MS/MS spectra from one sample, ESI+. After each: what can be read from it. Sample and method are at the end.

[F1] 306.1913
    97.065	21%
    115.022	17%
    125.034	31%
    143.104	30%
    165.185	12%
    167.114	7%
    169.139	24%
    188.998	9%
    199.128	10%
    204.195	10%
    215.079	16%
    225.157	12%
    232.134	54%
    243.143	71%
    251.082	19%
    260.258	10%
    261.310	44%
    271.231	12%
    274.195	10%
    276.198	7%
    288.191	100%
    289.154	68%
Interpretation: Fragments with one fitting formula: 125.034 C5H5N2O2+, 97.065 C6H9O+. Elutes at 182 s.

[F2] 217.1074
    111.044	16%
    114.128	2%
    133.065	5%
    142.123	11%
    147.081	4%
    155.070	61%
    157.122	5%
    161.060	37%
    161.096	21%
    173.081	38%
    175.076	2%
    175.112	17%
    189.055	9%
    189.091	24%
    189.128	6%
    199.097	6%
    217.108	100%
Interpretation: Ion formula probably C10H17O5+. Elutes at 288 s.

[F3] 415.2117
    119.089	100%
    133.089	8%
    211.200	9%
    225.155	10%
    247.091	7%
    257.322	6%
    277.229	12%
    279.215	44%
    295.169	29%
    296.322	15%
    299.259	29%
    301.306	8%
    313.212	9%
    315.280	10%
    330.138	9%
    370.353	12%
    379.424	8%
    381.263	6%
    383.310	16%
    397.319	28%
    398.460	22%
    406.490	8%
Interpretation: Ion formula probably C24H31O6+. Much of the strong signal is not assigned to this ion. Elutes at 538 s.

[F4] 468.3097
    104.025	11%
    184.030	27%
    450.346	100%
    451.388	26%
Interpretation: The ion is C22H47NO7P+. A better scan would help confirm this. Much of the strong signal is not assigned to this ion. Elutes at 853 s.

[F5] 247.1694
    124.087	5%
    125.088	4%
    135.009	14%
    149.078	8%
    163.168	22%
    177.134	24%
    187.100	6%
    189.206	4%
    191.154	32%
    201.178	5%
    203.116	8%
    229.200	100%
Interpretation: The ion is C16H23O2+. A better scan would help confirm this. Much of the strong signal is not assigned to this ion. Elutes at 859 s.

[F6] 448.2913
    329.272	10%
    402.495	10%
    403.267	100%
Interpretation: Ranked ion formulas (unconfirmed): C22H42NO8+ (score 0.31, explains 42%). Elutes at 917 s.

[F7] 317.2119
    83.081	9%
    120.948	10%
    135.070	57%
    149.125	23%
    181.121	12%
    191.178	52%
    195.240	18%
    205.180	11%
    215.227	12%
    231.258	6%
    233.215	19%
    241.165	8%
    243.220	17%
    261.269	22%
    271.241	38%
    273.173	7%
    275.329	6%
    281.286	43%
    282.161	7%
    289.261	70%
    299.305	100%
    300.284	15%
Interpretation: Ion formula probably C20H29O3+. A better scan would help confirm this. Much of the strong signal is not assigned to this ion. Elutes at 1159 s.

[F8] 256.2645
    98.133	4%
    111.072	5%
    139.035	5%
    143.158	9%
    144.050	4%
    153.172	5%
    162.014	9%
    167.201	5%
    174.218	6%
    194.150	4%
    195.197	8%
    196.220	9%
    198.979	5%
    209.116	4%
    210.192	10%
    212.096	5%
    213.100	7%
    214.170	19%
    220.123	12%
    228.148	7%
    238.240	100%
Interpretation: Ion formula probably C16H34NO+. A better scan would help confirm this. Much of the strong signal is not assigned to this ion. Elutes at 1324 s.

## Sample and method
Organism or sample type: Homo sapiens
MS platform: LTQ Orbitrap Velos
Preparation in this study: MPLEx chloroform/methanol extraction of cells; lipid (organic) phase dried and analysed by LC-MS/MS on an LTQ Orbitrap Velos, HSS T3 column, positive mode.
Time: 36 h
Method: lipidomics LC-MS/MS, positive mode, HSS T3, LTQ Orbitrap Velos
Treatment: icMERS-CoV infection
Material: primary lung fibroblasts
Project: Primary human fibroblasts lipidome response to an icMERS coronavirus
